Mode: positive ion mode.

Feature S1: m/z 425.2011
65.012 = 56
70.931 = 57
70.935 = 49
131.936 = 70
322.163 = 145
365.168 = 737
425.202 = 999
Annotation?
Ranked ion formulas (unconfirmed): C23H29N4O2S+ (score 0.12, explains 56%). Eluted at 3.0 min.

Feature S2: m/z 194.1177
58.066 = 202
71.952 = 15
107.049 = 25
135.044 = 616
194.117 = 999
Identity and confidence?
Tentatively (4-carboxyphenyl)methyl-trimethylazanium, C[N+](C)(C)Cc1ccc(C(=O)O)cc1 (C11H16NO2, [M]+). Eluted at 3.2 min.
Assigned peaks: 194.117 C11H16NO2+ (precursor) | 135.044 C8H7O2+ (C3H9N lost) | 107.049 C7H7O+ (C4H9NO lost) | 58.066 C3H8N+
Structure candidates for C11H16NO2 [M]+, most likely first: 0.58 (4-carboxyphenyl)methyl-trimethylazanium, C[N+](C)(C)Cc1ccc(C(=O)O)cc1 | 0.06 (3-carboxyphenyl)methyl-trimethylazanium, C[N+](C)(C)Cc1cccc(C(=O)O)c1 | 0.36 something else

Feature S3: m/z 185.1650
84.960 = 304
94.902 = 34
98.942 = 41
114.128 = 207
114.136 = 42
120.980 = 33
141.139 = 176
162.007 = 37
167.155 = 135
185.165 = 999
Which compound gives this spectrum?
Best ion formula, uncertain: C10H21N2O+. Eluted at 3.2 min.
Assigned peaks: 185.165 C10H21N2O+ (precursor) | 167.155 C10H19N2+ (H2O lost) | 141.139 C8H17N2+ (C2H4O lost) | 114.128 C7H16N+ (C3H5NO lost)

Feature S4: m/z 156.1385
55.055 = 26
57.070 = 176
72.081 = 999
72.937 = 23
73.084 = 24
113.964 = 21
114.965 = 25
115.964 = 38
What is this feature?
Likely formula C9H17NO ([M+H]+, ion C9H18NO+). Eluted at 3.4 min.
Assigned peaks: 72.081 C4H10N+ (C5H8O lost) | 57.070 C4H9+ (C5H9NO lost)

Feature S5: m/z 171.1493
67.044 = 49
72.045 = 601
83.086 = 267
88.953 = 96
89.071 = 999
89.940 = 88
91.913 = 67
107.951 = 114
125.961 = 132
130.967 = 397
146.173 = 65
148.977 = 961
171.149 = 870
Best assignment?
Tentatively 3-Cyclohexyl-1,1-dimethylurea, CN(C)C(=O)NC1CCCCC1 (C9H18N2O, [M+H]+). Eluted at 3.4 min.
Assigned peaks: 171.149 C9H19N2O+ (precursor) | 89.071 C3H9N2O+ (C6H10 lost) | 83.086 C6H11+ (C3H8N2O lost) | 72.045 C3H6NO+ (C6H13N lost)
Structure candidates for C9H18N2O [M+H]+, most likely first: 0.59 3-Cyclohexyl-1,1-dimethylurea, CN(C)C(=O)NC1CCCCC1 | 0.41 something else

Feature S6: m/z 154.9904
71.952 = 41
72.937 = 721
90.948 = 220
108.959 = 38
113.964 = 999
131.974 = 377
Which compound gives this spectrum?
Likely inorganic or metal-containing ion. Eluted at 3.5 min.

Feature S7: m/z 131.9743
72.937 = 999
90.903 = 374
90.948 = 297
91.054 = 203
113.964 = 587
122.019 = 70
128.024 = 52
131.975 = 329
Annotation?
Likely inorganic or metal-containing ion. Eluted at 3.6 min.

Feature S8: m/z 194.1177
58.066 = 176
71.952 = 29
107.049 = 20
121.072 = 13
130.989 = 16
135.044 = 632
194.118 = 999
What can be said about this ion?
Tentatively (4-carboxyphenyl)methyl-trimethylazanium, C[N+](C)(C)Cc1ccc(C(=O)O)cc1 (C11H16NO2, [M]+). Eluted at 3.7 min.
Assigned peaks: 194.118 C11H16NO2+ (precursor) | 135.044 C8H7O2+ (C3H9N lost) | 58.066 C3H8N+
Structure candidates for C11H16NO2 [M]+, most likely first: 0.58 (4-carboxyphenyl)methyl-trimethylazanium, C[N+](C)(C)Cc1ccc(C(=O)O)cc1 | 0.06 (3-carboxyphenyl)methyl-trimethylazanium, C[N+](C)(C)Cc1cccc(C(=O)O)c1 | 0.36 something else

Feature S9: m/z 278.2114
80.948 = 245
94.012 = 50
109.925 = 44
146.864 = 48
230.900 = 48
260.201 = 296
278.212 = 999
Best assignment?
Composition C17H28NO2+; not identified further. Eluted at 3.8 min.

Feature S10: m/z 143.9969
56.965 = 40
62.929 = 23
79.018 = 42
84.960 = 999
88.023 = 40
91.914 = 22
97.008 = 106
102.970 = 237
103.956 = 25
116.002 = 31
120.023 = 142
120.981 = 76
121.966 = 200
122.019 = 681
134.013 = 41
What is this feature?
Likely inorganic or metal-containing ion. This scan alone may not settle the call. Eluted at 3.8 min.

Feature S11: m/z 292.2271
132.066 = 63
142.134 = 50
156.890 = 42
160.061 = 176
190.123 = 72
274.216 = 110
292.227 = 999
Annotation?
Best ion formula, uncertain: C18H30NO2+. Eluted at 3.9 min.

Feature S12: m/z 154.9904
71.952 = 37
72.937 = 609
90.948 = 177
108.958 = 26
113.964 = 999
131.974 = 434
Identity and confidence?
Likely inorganic or metal-containing ion. Eluted at 4.0 min.

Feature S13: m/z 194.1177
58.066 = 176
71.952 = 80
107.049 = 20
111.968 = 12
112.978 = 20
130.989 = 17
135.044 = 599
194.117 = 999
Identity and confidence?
Tentatively (4-carboxyphenyl)methyl-trimethylazanium, C[N+](C)(C)Cc1ccc(C(=O)O)cc1 (C11H16NO2, [M]+). Eluted at 4.2 min.
Assigned peaks: 194.117 C11H16NO2+ (precursor) | 135.044 C8H7O2+ (C3H9N lost) | 58.066 C3H8N+
Structure candidates for C11H16NO2 [M]+, most likely first: 0.57 (4-carboxyphenyl)methyl-trimethylazanium, C[N+](C)(C)Cc1ccc(C(=O)O)cc1 | 0.06 (3-carboxyphenyl)methyl-trimethylazanium, C[N+](C)(C)Cc1cccc(C(=O)O)c1 | 0.37 something else

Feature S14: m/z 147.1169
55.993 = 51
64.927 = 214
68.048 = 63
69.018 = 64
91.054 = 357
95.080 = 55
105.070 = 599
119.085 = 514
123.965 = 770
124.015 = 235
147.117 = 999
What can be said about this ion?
Best ion formula, uncertain: C11H15+. Eluted at 4.2 min.
Assigned peaks: 147.117 C11H15+ (precursor) | 119.085 C9H11+ (C2H4 lost) | 105.070 C8H9+ (C3H6 lost) | 91.054 C7H7+ (C4H8 lost)

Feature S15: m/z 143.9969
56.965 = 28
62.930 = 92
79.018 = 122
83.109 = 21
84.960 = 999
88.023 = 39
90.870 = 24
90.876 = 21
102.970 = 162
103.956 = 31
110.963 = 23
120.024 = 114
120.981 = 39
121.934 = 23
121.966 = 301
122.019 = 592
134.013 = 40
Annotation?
Likely inorganic or metal-containing ion. Eluted at 4.4 min.

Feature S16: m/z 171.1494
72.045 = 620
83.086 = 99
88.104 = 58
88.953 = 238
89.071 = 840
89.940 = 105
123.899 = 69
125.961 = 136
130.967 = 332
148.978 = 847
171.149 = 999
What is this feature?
Best ion formula, uncertain: C9H19N2O+. Eluted at 4.4 min.

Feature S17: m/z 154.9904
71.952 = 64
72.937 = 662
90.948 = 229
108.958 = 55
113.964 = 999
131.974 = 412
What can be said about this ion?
Likely inorganic or metal-containing ion. Eluted at 4.5 min.

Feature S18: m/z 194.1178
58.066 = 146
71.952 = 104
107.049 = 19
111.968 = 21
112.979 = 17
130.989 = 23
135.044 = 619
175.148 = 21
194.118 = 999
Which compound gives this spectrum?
Tentatively (4-carboxyphenyl)methyl-trimethylazanium, C[N+](C)(C)Cc1ccc(C(=O)O)cc1 (C11H16NO2, [M]+). Eluted at 4.7 min.
Assigned peaks: 194.118 C11H16NO2+ (precursor) | 135.044 C8H7O2+ (C3H9N lost) | 58.066 C3H8N+
Structure candidates for C11H16NO2 [M]+, most likely first: 0.57 (4-carboxyphenyl)methyl-trimethylazanium, C[N+](C)(C)Cc1ccc(C(=O)O)cc1 | 0.06 (3-carboxyphenyl)methyl-trimethylazanium, C[N+](C)(C)Cc1cccc(C(=O)O)c1 | 0.37 something else

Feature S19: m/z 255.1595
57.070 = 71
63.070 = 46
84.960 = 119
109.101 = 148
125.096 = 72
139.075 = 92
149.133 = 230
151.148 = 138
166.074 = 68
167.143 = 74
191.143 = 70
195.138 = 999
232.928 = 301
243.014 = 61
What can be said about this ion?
Likely formula C14H22O4 ([M+H]+, ion C14H23O4+). Eluted at 4.8 min.
Assigned peaks: 195.138 C12H19O2+ (C2H4O2 lost) | 191.143 C13H19O+ (CH2O2 + H2O lost) | 167.143 C11H19O+ (C3H4O3 lost) | 151.148 C11H19+ | 149.133 C11H17+ | 139.075 C8H11O2+ | 125.096 C8H13O+ | 109.101 C8H13+ | 57.070 C4H9+

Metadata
Organism: Mus musculus
Mass spectrometer: Q Exactive
Study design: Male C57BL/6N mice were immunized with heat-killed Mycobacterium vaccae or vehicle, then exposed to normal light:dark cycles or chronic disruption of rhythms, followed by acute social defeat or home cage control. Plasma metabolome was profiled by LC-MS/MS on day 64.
Strain: C57BL/6N
Material: blood plasma
Method: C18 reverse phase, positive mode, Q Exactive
Title: ONR Primary - plasma
MassIVE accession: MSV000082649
